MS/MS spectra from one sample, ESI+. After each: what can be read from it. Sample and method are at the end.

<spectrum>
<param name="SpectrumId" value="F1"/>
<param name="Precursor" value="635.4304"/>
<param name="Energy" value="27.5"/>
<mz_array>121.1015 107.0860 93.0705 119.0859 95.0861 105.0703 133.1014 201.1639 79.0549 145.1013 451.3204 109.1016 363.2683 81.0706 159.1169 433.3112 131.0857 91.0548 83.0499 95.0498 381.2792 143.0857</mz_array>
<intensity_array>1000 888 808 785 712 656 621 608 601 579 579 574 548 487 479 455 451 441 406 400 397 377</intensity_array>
<assignment>"C9H13+" "C8H11+" "C7H9+" "C9H11+" "C7H11+" "C8H9+" "C10H13+" "C15H21+" "C6H7+" "C11H13+" "C30H43O3+" "C8H13+" "C26H35O+" "C6H9+" "C12H15+" "C30H41O2+" "C10H11+" "C7H7+" "C5H7O+" "C6H7O+" "C26H37O2+" "C11H11+"</assignment>
</spectrum>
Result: Ion formula probably C40H59O6+.

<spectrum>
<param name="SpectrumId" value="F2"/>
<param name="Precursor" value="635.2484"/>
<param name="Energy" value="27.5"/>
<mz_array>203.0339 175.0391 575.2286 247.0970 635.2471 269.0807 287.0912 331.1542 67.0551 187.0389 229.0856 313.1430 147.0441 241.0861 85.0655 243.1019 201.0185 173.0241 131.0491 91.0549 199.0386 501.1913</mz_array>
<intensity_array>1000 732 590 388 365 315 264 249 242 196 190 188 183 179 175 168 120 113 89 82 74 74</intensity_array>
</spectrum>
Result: Losses from the precursor: C2H4O2 to 575.2286. Candidate ion formulas, none certain: C35H39O11+, score 0.74. The first would be C35H38O11 as [M+H]+. Assuming C35H39O11+: peaks explained: 575.2286 C33H35O9+, 501.1913 C30H29O7+, 331.1542 C19H23O5+, 313.1430 C19H21O4+, 287.0912 C16H15O5+, 269.0807 C16H13O4+, 247.0970 C14H15O4+, 243.1019 C15H15O3+, 241.0861 C15H13O3+, 229.0856 C14H13O3+, 203.0339 C11H7O4+, 199.0386 C12H7O3+, 187.0389 C11H7O3+, 175.0391 C10H7O3+, 147.0441 C9H7O2+, 131.0491 C9H7O+, 91.0549 C7H7+, 85.0655 C5H9O+, 67.0551 C5H7+.

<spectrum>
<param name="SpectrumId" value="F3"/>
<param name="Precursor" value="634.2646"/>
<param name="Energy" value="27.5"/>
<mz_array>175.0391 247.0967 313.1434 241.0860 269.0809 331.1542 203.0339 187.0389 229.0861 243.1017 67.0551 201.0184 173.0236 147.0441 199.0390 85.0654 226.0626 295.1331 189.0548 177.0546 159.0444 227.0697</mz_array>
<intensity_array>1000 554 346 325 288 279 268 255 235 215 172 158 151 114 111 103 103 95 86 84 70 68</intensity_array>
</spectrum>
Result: Candidate ion formulas, none certain: C35H40NO10+, score 0.51. Assuming C35H40NO10+: fragment formulas: 331.1542 C19H23O5+, 313.1434 C19H21O4+, 295.1331 C19H19O3+, 269.0809 C16H13O4+, 247.0967 C14H15O4+, 243.1017 C15H15O3+, 241.0860 C15H13O3+, 229.0861 C14H13O3+, 227.0697 C14H11O3+, 203.0339 C11H7O4+, 199.0390 C12H7O3+, 189.0548 C11H9O3+, 187.0389 C11H7O3+, 177.0546 C10H9O3+, 175.0391 C10H7O3+, 159.0444 C10H7O2+, 147.0441 C9H7O2+, 85.0654 C5H9O+, 67.0551 C5H7+.

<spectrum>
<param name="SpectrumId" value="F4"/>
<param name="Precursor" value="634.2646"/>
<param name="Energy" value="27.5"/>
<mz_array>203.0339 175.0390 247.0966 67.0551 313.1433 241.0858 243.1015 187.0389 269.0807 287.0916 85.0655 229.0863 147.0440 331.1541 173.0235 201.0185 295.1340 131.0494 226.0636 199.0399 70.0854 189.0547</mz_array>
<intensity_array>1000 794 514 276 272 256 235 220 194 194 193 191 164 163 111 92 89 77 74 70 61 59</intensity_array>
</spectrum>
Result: Candidate ion formulas, none certain: C35H40NO10+, score 0.55. Assuming C35H40NO10+: peaks explained: 331.1541 C19H23O5+, 313.1433 C19H21O4+, 295.1340 C19H19O3+, 287.0916 C16H15O5+, 269.0807 C16H13O4+, 247.0966 C14H15O4+, 243.1015 C15H15O3+, 241.0858 C15H13O3+, 229.0863 C14H13O3+, 203.0339 C11H7O4+, 199.0399 C12H7O3+, 189.0547 C11H9O3+, 187.0389 C11H7O3+, 175.0390 C10H7O3+, 147.0440 C9H7O2+, 131.0494 C9H7O+, 85.0655 C5H9O+, 67.0551 C5H7+.

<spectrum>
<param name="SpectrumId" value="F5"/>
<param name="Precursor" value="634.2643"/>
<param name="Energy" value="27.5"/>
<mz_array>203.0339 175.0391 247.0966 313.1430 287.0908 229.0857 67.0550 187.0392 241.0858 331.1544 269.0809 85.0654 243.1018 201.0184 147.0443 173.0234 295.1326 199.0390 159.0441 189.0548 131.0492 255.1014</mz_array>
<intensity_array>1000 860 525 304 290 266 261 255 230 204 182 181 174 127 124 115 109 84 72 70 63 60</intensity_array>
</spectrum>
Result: Candidate ion formulas, none certain: C35H40NO10+, score 0.50. Assuming C35H40NO10+: main product ions: 331.1544 C19H23O5+, 313.1430 C19H21O4+, 295.1326 C19H19O3+, 269.0809 C16H13O4+, 255.1014 C16H15O3+, 247.0966 C14H15O4+, 243.1018 C15H15O3+, 241.0858 C15H13O3+, 229.0857 C14H13O3+, 203.0339 C11H7O4+, 199.0390 C12H7O3+, 189.0548 C11H9O3+, 187.0392 C11H7O3+, 175.0391 C10H7O3+, 159.0441 C10H7O2+, 147.0443 C9H7O2+, 131.0492 C9H7O+, 85.0654 C5H9O+, 67.0550 C5H7+.

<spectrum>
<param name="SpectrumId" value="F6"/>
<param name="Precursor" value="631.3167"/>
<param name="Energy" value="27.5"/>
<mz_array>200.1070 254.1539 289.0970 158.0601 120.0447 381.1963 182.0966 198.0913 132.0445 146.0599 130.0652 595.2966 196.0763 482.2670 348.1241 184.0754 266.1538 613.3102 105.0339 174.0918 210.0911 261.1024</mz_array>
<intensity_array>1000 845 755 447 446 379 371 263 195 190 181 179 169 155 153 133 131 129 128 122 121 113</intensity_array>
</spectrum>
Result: Losses from the precursor: 2 H2O to 595.2966. Fragments with one fitting formula: 146.0599 C9H8NO+, 130.0652 C9H8N+. Often a marker: 130.0652 (indole methylene); isomers are possible. Candidate ion formulas, none certain: C40H43N2O5+, score 0.39.

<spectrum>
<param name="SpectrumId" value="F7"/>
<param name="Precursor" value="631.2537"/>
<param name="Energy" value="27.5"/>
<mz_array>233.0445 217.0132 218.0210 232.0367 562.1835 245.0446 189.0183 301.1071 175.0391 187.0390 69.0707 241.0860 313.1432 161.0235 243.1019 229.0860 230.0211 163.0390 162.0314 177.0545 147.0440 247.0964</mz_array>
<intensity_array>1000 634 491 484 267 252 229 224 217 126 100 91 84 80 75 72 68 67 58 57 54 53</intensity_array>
<assignment>"C12H9O5+" "" "C11H6O5+•" "C12H8O5+•" "C31H30O10+•" "C13H9O5+" "" "C17H17O5+" "C10H7O3+" "C11H7O3+" "C5H9+" "C15H13O3+" "C19H21O4+" "C9H5O3+" "C15H15O3+" "C14H13O3+" "" "C9H7O3+" "" "C10H9O3+" "C9H7O2+" "C14H15O4+"</assignment>
</spectrum>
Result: Ion formula probably C36H39O10+.

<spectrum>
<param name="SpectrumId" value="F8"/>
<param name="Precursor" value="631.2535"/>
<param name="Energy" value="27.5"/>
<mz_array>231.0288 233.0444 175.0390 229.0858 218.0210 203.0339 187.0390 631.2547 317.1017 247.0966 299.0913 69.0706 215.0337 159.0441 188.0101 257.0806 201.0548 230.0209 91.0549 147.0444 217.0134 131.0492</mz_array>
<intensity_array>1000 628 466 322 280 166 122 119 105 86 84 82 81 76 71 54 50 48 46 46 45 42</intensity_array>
<assignment>"C12H7O5+" "C12H9O5+" "C10H7O3+" "C14H13O3+" "C11H6O5+•" "C11H7O4+" "C11H7O3+" "C36H39O10+ (precursor)" "C17H17O6+" "C14H15O4+" "C17H15O5+" "C5H9+" "C12H7O4+" "C10H7O2+" "" "C15H13O4+" "C12H9O3+" "" "C7H7+" "C9H7O2+" "" "C9H7O+"</assignment>
</spectrum>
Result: Ion formula probably C36H39O10+.

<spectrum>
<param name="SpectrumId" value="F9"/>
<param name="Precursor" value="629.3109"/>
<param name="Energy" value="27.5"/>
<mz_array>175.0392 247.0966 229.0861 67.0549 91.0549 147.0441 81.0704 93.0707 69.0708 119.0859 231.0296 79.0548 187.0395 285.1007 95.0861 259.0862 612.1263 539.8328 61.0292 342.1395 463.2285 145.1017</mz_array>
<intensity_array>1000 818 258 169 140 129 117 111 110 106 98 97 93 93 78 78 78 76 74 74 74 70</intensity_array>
<assignment>"C10H7O3+" "C14H15O4+" "C14H13O3+" "C5H7+" "C7H7+" "C9H7O2+" "C6H9+" "C7H9+" "C5H9+" "C9H11+" "C12H7O5+" "C6H7+" "C11H7O3+" "" "C7H11+" "" "" "" "C2H5O2+" "" "C32H31O3+" "C11H13+"</assignment>
</spectrum>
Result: Ion formula probably C38H45O8+.

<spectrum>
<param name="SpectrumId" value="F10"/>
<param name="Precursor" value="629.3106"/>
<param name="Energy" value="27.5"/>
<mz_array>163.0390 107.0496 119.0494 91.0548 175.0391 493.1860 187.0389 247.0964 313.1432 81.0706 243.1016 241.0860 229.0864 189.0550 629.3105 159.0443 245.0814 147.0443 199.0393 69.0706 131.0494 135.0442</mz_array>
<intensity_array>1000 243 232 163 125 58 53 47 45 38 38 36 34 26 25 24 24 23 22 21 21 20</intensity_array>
<assignment>"C9H7O3+" "C7H7O+" "C8H7O+" "C7H7+" "C10H7O3+" "C28H29O8+" "C11H7O3+" "C14H15O4+" "C19H21O4+" "" "" "" "" "" "C38H45O8+ (precursor)" "" "" "" "" "" "" ""</assignment>
</spectrum>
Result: Ion C38H45O8+, likely [M+H]+ of C38H44O8; structure open.

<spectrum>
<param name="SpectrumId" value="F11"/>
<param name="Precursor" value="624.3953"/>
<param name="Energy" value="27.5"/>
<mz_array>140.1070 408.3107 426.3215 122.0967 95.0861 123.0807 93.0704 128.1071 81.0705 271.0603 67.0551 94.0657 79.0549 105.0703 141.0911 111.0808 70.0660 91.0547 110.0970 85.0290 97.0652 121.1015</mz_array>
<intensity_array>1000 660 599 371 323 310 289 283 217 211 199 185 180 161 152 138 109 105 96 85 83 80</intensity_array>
<assignment>"C8H14NO+" "" "C24H44NO5+" "C8H12N+" "C7H11+" "C8H11O+" "C7H9+" "C7H14NO+" "C6H9+" "C15H11O5+" "C5H7+" "C6H8N+" "C6H7+" "C8H9+" "C8H13O2+" "C7H11O+" "C4H8N+" "C7H7+" "C7H12N+" "C4H5O2+" "C6H9O+" "C9H13+"</assignment>
</spectrum>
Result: Ion formula probably C30H58NO12+.

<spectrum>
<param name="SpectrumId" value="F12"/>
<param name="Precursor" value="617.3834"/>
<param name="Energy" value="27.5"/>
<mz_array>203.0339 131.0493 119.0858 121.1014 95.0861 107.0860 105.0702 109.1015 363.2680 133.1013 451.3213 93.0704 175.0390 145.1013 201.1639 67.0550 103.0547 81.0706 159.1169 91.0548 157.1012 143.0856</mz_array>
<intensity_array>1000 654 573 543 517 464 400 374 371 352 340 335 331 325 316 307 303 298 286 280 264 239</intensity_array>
<assignment>"C11H7O4+" "C9H7O+" "C9H11+" "C9H13+" "C7H11+" "C8H11+" "C8H9+" "C8H13+" "C26H35O+" "C10H13+" "C30H43O3+" "C7H9+" "C10H7O3+" "C11H13+" "C15H21+" "C5H7+" "C8H7+" "C6H9+" "C12H15+" "C7H7+" "C12H13+" "C11H11+"</assignment>
</spectrum>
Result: Ion formula probably C39H53O6+.

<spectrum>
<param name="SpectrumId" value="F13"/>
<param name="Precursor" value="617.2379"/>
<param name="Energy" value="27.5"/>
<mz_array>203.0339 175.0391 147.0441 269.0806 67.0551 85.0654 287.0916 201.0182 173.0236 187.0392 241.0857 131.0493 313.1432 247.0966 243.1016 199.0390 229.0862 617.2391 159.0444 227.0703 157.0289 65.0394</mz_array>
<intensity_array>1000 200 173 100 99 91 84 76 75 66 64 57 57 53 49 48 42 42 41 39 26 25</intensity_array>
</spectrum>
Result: Candidate ion formulas, none certain: C35H37O10+, score 0.57. The first would be C35H36O10 as [M+H]+. Assuming C35H37O10+: main product ions: 313.1432 C19H21O4+, 287.0916 C16H15O5+, 269.0806 C16H13O4+, 247.0966 C14H15O4+, 243.1016 C15H15O3+, 241.0857 C15H13O3+, 229.0862 C14H13O3+, 203.0339 C11H7O4+, 199.0390 C12H7O3+, 187.0392 C11H7O3+, 175.0391 C10H7O3+, 159.0444 C10H7O2+, 147.0441 C9H7O2+, 131.0493 C9H7O+, 85.0654 C5H9O+, 67.0551 C5H7+.

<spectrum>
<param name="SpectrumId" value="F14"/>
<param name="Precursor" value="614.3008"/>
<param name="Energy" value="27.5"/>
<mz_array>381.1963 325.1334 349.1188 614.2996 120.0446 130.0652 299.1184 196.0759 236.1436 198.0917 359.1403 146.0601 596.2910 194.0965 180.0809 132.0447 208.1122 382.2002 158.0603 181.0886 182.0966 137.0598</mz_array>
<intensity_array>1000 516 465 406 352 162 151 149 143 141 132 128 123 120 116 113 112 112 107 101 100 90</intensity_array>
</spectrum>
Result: Losses from the precursor: H2O to 596.2910. Candidate ion formulas, none certain: C30H50NO8P2+, score 0.80. The first would be C30H49NO8P2 as [M+H]+. Assuming C30H50NO8P2+: peaks explained: 596.2910 C30H48NO7P2+, 381.1963 C17H35O5P2+, 359.1403 C20H24O4P+, 349.1188 C11H27O8P2+, 325.1334 C13H27O5P2+, 299.1184 C11H25O5P2+, 236.1436 C17H18N+, 208.1122 C15H14N+, 198.0917 C13H12NO+, 196.0759 C13H10NO+, 194.0965 C14H12N+, 182.0966 C13H12N+, 180.0809 C13H10N+, 158.0603 C10H8NO+, 146.0601 C9H8NO+, 137.0598 C8H9O2+, 132.0447 C8H6NO+, 130.0652 C9H8N+, 120.0446 C7H6NO+.

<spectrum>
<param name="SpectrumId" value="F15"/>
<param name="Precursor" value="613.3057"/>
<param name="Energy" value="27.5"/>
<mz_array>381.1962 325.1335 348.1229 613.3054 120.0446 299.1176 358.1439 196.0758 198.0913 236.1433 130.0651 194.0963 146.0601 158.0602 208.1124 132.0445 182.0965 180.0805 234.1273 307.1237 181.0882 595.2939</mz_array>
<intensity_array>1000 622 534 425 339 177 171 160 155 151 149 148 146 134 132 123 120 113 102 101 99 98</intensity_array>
<assignment>"C26H25N2O+" "C22H17N2O+" "C21H18NO4+" "C40H41N2O4+ (precursor)" "C7H6NO+" "C20H15N2O+" "C23H20NO3+" "C13H10NO+" "C13H12NO+" "C17H18N+" "C9H8N+" "C14H12N+" "C9H8NO+" "C10H8NO+" "C15H14N+" "C8H6NO+" "C13H12N+" "C13H10N+" "C17H16N+" "C22H15N2+" "" ""</assignment>
</spectrum>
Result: Ion C40H41N2O4+, likely [M+H]+ of C40H40N2O4; structure open.

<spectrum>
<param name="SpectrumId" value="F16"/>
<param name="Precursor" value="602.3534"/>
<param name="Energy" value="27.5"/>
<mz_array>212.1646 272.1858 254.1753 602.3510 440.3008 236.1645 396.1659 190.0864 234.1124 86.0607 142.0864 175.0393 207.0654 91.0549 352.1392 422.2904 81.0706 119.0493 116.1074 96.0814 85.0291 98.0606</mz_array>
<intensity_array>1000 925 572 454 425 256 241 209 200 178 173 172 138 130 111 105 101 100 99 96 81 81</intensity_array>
<assignment>"C12H22NO2+" "C14H26NO4+" "C14H24NO3+" "C30H52NO11+ (precursor)" "C24H42NO6+" "C14H22NO2+" "" "C11H12NO2+" "C13H16NO3+" "C4H8NO+" "C7H12NO2+" "C10H7O3+" "C11H11O4+" "C7H7+" "" "C24H40NO5+" "C6H9+" "C8H7O+" "C6H14NO+" "C6H10N+" "C4H5O2+" "C5H8NO+"</assignment>
</spectrum>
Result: Ion formula probably C30H52NO11+.

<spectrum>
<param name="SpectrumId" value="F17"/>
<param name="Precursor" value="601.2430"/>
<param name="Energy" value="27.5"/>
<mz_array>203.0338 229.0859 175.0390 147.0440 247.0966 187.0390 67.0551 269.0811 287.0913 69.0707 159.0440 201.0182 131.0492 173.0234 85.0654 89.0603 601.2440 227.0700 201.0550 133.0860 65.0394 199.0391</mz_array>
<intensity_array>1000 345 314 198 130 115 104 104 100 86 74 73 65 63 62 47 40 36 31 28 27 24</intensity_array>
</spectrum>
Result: Candidate ion formulas, none certain: C35H37O9+, score 0.74. The first would be C35H36O9 as [M+H]+. Assuming C35H37O9+: assigned ions: 287.0913 C16H15O5+, 269.0811 C16H13O4+, 247.0966 C14H15O4+, 229.0859 C14H13O3+, 203.0338 C11H7O4+, 187.0390 C11H7O3+, 175.0390 C10H7O3+, 159.0440 C10H7O2+, 147.0440 C9H7O2+, 131.0492 C9H7O+, 85.0654 C5H9O+, 69.0707 C5H9+, 67.0551 C5H7+.

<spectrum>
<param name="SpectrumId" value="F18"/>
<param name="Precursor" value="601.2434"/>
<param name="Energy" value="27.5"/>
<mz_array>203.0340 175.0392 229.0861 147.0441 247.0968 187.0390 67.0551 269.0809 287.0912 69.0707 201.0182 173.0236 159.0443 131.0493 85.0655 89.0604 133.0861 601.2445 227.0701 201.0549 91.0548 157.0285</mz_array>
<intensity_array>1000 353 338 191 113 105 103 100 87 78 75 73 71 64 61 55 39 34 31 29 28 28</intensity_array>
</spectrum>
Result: Candidate ion formulas, none certain: C35H37O9+, score 0.61. The first would be C35H36O9 as [M+H]+. Assuming C35H37O9+: peaks explained: 287.0912 C16H15O5+, 269.0809 C16H13O4+, 247.0968 C14H15O4+, 229.0861 C14H13O3+, 203.0340 C11H7O4+, 187.0390 C11H7O3+, 175.0392 C10H7O3+, 159.0443 C10H7O2+, 147.0441 C9H7O2+, 131.0493 C9H7O+, 85.0655 C5H9O+, 69.0707 C5H9+, 67.0551 C5H7+.

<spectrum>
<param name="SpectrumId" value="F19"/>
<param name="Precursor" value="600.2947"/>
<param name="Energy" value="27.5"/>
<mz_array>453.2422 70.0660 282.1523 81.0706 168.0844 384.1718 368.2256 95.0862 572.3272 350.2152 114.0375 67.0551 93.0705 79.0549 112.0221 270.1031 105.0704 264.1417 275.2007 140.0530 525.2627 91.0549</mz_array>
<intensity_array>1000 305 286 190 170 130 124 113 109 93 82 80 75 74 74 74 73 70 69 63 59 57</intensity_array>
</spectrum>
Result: Fragments with one fitting formula: 105.0704 C8H9+.

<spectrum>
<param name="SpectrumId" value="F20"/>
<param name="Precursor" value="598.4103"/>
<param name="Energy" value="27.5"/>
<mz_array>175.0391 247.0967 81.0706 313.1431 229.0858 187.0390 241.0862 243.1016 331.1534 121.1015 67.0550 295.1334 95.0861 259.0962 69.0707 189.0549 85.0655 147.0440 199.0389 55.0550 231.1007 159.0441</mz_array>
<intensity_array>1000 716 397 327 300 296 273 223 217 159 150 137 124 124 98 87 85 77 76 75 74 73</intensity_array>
<assignment>"C10H7O3+" "C14H15O4+" "C6H9+" "C19H21O4+" "C14H13O3+" "C11H7O3+" "C15H13O3+" "C15H15O3+" "" "C9H13+" "C5H7+" "C19H19O3+" "C7H11+" "C15H15O4+" "C5H9+" "C11H9O3+" "C5H9O+" "C9H7O2+" "C12H7O3+" "C4H7+" "" "C10H7O2+"</assignment>
</spectrum>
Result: Ion C36H56NO6+, likely [M+NH4]+ of C36H52O6; structure open.

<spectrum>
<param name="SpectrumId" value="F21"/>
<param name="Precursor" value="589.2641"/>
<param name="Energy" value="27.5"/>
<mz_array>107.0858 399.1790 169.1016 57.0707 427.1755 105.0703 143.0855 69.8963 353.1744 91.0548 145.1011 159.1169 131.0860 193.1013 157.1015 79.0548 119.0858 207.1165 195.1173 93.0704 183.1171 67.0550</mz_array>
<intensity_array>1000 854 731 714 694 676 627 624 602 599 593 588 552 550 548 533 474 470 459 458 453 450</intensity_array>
<assignment>"C8H11+" "" "C13H13+" "C4H9+" "C24H27O7+" "C8H9+" "C11H11+" "" "C22H25O4+" "C7H7+" "C11H13+" "C12H15+" "C10H11+" "C15H13+" "C12H13+" "C6H7+" "C9H11+" "C16H15+" "C15H15+" "C7H9+" "C14H15+" "C5H7+"</assignment>
</spectrum>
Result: Ion C31H41O11+, likely [M+H]+ of C31H40O11; structure open.

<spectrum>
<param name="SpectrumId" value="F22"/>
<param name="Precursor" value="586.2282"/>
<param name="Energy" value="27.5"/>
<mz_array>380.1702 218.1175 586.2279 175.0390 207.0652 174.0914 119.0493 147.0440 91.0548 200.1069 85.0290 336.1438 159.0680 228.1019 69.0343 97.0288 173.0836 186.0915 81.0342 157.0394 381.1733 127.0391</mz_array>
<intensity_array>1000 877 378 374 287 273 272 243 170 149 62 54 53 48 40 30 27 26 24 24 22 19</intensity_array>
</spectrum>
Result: Candidate ion formulas, none certain: C30H36NO11+, score 0.87. Assuming C30H36NO11+: fragments: 380.1702 C19H26NO7+, 336.1438 C17H22NO6+, 228.1019 C14H14NO2+, 218.1175 C13H16NO2+, 207.0652 C11H11O4+, 200.1069 C13H14NO+, 175.0390 C10H7O3+, 174.0914 C11H12NO+, 147.0440 C9H7O2+, 119.0493 C8H7O+, 91.0548 C7H7+, 85.0290 C4H5O2+, 69.0343 C4H5O+.

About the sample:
Species named by the depositors: Citrus trifoliata
MS platform: Q Exactive
Project: Reference metabolome of Citrus trifoliata, several tissues, redundant spectra removed
